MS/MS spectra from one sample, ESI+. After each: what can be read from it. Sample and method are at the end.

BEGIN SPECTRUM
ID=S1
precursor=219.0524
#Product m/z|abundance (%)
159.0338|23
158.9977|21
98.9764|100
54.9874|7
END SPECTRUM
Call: Reads as metal adduct ion. RT 9.2 min.

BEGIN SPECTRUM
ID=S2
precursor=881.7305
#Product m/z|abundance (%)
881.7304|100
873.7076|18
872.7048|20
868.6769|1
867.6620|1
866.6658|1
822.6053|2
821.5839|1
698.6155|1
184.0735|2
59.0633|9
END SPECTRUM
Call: Tentative composition C55H97N2O6+. This ion alone may not settle the call. RT 9.6 min.

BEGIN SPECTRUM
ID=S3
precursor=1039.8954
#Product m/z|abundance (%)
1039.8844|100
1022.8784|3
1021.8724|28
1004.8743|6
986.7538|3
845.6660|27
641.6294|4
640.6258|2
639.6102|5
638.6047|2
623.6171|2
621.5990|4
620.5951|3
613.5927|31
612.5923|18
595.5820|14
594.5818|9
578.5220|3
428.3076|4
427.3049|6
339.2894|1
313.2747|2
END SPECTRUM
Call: Ion formula C62H120NO10+; adduct and structure open. What was isolated is the M+1 isotope of that ion. RT 9.7 min.

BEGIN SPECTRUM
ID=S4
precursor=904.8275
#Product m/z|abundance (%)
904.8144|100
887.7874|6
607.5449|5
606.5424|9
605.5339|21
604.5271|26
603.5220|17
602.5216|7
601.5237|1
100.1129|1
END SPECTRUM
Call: Tentative composition C57H110NO6+. A better scan would help confirm this. RT 10.4 min.

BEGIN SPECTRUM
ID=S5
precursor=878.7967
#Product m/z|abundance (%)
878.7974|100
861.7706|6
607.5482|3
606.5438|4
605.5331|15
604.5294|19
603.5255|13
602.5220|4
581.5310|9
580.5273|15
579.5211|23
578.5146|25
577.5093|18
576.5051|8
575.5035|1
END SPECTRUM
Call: Mass differences fit NH3 to 861.7706. No confident formula. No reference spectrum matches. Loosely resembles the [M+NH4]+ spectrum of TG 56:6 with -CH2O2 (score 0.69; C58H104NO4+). RT 10.4 min.

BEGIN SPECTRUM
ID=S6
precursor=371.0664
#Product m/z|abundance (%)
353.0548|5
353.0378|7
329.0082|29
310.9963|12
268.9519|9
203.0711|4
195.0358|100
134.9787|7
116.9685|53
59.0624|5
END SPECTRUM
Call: Ranked ion formulas (unconfirmed): C16H14F3N2O3S+ 0.54; C19H13F2N2O2S+ 0.46. Top candidate: [M+H]+ of C16H13F3N2O3S. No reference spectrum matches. RT 11.0 min.

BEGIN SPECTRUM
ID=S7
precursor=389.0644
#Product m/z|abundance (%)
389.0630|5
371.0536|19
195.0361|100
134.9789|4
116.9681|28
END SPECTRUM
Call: Possibly a dimer of the ion at 195.0361. No confident formula. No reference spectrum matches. RT 11.3 min.

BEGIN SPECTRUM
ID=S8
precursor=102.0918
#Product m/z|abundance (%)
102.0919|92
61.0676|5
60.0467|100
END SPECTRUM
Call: Tentative composition C5H12NO+. RT 15.6 min.

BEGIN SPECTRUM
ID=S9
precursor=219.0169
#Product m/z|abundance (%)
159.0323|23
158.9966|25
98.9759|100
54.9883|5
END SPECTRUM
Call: Reads as metal adduct ion. RT 15.7 min.

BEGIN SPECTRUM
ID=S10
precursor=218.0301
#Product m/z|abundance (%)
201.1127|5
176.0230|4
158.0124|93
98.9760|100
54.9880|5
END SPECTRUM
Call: Likely calcium adduct ion: CaC6H12NO5+. RT 15.9 min.

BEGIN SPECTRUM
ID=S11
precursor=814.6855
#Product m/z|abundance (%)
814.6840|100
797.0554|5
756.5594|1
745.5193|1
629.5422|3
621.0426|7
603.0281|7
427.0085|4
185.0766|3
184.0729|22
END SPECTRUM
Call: Ion formula C47H94N2O6P+; adduct and structure open. What was isolated is the M+1 isotope of that ion. RT 16.1 min.

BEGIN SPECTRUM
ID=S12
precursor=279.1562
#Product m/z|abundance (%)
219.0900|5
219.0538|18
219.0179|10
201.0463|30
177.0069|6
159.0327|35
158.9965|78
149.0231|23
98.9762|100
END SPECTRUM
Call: Likely calcium adduct ion: CaC10H27N2O4+. RT 19.5 min.

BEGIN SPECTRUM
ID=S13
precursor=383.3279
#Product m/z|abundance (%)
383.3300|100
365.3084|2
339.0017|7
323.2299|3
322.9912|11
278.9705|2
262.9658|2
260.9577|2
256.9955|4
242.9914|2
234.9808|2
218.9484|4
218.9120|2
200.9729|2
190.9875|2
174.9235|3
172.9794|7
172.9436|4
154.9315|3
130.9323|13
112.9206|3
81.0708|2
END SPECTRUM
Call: By mass alone: 81.0708 C6H9+. No confident formula. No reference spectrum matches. RT 19.8 min.

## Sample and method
Species: Mus musculus
Time: 36 weeks of age
Method: QTOF positive mode
Material: sciatic nerve
Genotype: wild type
Strain: BL6 (C57BL/6J)
Treatment: high-fat diet (54% kcal lard)
Study: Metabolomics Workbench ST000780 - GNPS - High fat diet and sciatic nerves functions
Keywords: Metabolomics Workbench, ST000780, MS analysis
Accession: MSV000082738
